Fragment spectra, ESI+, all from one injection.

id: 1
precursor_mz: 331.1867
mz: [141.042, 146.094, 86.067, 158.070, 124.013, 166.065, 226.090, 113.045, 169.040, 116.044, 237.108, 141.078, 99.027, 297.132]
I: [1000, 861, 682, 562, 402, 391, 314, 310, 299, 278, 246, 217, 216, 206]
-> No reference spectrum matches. Formula: undetermined. Elutes at 2.4 min.

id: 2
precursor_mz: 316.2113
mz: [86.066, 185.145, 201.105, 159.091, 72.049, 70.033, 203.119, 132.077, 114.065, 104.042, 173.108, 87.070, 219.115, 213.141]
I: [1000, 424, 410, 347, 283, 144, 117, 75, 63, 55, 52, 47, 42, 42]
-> Best ion formula, uncertain: C16H30NO5+. A better scan would help confirm this. Much of the strong signal is not assigned to this ion. Elutes at 2.5 min.

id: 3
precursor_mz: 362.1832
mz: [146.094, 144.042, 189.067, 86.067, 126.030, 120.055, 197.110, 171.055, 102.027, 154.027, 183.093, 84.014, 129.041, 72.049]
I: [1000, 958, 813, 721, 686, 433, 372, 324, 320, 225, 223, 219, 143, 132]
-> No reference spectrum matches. Formula: undetermined. By mass alone: 120.055 C6H6N3+. Elutes at 2.5 min.

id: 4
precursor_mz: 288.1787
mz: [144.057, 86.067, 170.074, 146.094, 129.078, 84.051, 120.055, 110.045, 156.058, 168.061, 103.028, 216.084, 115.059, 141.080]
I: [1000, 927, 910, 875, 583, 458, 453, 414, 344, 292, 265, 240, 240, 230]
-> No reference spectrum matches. Formula: undetermined. By mass alone: 120.055 C6H6N3+. Elutes at 2.6 min.

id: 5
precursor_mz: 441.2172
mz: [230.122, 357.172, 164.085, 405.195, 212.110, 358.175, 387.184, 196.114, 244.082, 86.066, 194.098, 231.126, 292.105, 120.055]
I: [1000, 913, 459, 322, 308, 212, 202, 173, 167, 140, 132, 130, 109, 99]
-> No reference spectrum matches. Formula: undetermined. Losses from the precursor: 2 H2O to 405.195, 3 H2O to 387.184. By mass alone: 120.055 C6H6N3+. Elutes at 2.6 min.

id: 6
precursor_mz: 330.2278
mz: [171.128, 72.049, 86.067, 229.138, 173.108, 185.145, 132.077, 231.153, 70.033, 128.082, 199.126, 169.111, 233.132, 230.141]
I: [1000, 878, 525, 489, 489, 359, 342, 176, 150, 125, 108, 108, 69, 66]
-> Best ion formula, uncertain: C17H32NO5+. A better scan would help confirm this. Much of the strong signal is not assigned to this ion. Elutes at 2.6 min.

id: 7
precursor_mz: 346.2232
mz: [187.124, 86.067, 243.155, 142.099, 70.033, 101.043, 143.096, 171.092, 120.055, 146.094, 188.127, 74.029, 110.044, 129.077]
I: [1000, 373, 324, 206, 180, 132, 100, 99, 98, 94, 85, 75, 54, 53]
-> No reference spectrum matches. Formula: undetermined. By mass alone: 171.092 C11H11N2+, 120.055 C6H6N3+. Elutes at 2.7 min.

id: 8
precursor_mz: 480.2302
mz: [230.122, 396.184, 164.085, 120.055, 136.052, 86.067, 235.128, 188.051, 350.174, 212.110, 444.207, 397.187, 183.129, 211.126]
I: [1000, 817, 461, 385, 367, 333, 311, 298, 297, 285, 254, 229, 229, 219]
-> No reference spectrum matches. Formula: undetermined. Losses from the precursor: 2 H2O to 444.207. By mass alone: 120.055 C6H6N3+. Elutes at 2.7 min.

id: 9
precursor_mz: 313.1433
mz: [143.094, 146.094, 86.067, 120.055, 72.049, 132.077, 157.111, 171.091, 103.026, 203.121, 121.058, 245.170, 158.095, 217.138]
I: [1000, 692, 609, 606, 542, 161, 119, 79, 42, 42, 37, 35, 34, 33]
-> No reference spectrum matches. Formula: undetermined. By mass alone: 171.091 C11H11N2+, 120.055 C6H6N3+. Elutes at 2.9 min.

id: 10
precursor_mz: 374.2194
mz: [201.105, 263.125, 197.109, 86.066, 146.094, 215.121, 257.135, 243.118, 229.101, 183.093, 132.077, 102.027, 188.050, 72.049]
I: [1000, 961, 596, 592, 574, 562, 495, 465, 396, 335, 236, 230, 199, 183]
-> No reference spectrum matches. Formula: undetermined. Elutes at 2.9 min.

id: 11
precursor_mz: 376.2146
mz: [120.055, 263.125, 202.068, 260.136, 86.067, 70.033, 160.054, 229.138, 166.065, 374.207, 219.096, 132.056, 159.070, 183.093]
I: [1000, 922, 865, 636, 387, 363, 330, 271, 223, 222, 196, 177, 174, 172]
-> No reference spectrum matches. Formula: undetermined. By mass alone: 120.055 C6H6N3+. Elutes at 3.0 min.

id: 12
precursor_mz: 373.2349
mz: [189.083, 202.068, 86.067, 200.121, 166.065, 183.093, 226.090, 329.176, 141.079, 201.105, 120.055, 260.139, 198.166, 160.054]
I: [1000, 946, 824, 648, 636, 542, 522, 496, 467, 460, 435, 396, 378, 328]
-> Best ion formula, uncertain: C21H34NaO4+. Another ion of the same compound would help confirm this. Much of the strong signal is not assigned to this ion. Elutes at 3.0 min.

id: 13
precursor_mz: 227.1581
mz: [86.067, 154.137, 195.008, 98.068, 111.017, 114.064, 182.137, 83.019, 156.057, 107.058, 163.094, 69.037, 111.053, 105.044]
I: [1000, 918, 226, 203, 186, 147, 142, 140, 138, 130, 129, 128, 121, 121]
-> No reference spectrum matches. Formula: undetermined. Losses from the precursor: CH3NO to 182.137. Elutes at 3.3 min.

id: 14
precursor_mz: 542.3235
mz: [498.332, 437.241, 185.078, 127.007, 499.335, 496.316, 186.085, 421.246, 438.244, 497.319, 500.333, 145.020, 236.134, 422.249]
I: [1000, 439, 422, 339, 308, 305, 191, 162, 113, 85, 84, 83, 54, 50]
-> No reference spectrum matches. Formula: undetermined. Losses from the precursor: CO2 to 498.332, CH2O2 to 496.316. Elutes at 3.4 min.

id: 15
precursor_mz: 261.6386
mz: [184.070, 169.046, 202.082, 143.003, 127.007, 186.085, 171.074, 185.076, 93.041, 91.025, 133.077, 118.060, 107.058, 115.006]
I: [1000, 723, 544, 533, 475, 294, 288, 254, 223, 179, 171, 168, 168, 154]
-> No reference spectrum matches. Formula: undetermined. Elutes at 3.4 min.

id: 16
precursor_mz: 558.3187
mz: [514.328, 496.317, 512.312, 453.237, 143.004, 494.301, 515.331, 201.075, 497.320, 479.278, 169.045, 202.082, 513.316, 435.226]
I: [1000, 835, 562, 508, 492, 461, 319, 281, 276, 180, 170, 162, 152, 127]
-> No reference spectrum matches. Formula: undetermined. Losses from the precursor: CO2 to 514.328, CH2O2 to 512.312, CH2O2 + H2O to 494.301. Elutes at 3.4 min.

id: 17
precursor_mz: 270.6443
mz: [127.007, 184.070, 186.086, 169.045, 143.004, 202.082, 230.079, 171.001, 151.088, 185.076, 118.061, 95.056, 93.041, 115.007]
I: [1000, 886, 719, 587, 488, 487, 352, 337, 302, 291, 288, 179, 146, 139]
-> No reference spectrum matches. Formula: undetermined. Elutes at 3.4 min.

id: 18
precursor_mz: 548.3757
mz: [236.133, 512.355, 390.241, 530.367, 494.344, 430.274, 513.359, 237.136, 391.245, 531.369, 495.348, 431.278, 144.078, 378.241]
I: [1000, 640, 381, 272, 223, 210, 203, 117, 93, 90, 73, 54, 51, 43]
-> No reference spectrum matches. Formula: undetermined. Losses from the precursor: 2 H2O to 512.355, 3 H2O to 494.344. Elutes at 3.5 min.

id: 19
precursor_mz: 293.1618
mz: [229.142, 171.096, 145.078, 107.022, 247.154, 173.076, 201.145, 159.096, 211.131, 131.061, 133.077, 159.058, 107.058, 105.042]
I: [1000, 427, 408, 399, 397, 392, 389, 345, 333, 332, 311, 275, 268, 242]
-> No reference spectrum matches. Formula: undetermined. Elutes at 3.6 min.

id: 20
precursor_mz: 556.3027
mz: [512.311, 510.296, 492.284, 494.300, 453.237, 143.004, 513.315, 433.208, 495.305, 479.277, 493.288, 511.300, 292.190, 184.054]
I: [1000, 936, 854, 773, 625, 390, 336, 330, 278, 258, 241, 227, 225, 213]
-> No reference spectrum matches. Formula: undetermined. Losses from the precursor: CO2 to 512.311, CH2O2 to 510.296, CH2O2 + H2O to 492.284. Elutes at 3.6 min.

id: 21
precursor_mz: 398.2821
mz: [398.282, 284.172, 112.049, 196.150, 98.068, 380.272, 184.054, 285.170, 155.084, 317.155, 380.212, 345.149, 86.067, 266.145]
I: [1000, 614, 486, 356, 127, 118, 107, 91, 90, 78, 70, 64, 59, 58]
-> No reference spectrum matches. Formula: undetermined. Losses from the precursor: H2O to 380.272. Elutes at 3.6 min.

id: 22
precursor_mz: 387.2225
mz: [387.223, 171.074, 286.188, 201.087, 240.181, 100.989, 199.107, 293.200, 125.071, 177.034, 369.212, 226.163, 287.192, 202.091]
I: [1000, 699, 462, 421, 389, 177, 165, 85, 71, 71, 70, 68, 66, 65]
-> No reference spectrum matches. Formula: undetermined. Losses from the precursor: H2O to 369.212. By mass alone: 125.071 C6H9N2O+. Elutes at 3.6 min.

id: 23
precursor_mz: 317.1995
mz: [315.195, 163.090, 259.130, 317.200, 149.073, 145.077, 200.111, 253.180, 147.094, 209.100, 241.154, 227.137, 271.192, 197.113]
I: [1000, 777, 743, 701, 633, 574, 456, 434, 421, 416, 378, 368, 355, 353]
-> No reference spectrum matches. Formula: undetermined. Elutes at 3.7 min.

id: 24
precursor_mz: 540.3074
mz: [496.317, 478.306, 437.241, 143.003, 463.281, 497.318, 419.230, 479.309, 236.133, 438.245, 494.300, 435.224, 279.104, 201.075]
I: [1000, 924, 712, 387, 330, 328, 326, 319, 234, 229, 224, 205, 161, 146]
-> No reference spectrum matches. Formula: undetermined. Losses from the precursor: CO2 to 496.317, CH2O2 to 494.300. Elutes at 3.7 min.

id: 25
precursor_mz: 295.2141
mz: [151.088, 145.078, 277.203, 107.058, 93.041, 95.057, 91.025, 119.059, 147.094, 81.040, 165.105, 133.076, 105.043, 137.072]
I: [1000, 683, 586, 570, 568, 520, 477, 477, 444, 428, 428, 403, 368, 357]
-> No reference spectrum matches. Formula: undetermined. Losses from the precursor: H2O to 277.203. By mass alone: 133.076 C8H9N2+. Elutes at 3.8 min.

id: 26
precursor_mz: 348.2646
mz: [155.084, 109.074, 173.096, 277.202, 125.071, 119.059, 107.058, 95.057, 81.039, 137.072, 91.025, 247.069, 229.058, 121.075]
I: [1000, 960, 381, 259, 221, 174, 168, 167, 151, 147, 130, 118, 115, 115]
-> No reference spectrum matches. Formula: undetermined. By mass alone: 121.075 C7H9N2+. Elutes at 3.8 min.

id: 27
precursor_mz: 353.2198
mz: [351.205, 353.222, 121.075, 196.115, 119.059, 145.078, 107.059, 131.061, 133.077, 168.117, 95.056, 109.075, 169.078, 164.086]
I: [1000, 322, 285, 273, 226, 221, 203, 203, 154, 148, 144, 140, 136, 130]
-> Best ion formula, uncertain: C20H30N2NaO2+. A better scan would help confirm this. Elutes at 3.9 min.

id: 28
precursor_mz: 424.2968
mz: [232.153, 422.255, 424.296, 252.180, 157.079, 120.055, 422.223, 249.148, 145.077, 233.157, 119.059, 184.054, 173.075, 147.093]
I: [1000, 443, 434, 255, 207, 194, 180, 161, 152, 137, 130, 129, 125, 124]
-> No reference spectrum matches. Formula: undetermined. By mass alone: 120.055 C6H6N3+. Elutes at 3.9 min.

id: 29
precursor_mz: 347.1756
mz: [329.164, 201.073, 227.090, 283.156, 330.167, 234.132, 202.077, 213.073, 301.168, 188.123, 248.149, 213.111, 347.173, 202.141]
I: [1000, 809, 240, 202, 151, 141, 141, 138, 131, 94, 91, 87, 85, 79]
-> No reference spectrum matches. Candidate ion formulas, none certain: C14H27N4O4S+ 0.21. Losses from the precursor: H2O to 329.164. Elutes at 3.9 min.

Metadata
Organism or sample type: Tricholoma portentosum
Acquired on: impact HD
Extract: methanol
Setting: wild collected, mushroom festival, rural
Material: mushroom fruiting body tissue
Study: Mount Pisgah Mushrooms 2019 Samples
MassIVE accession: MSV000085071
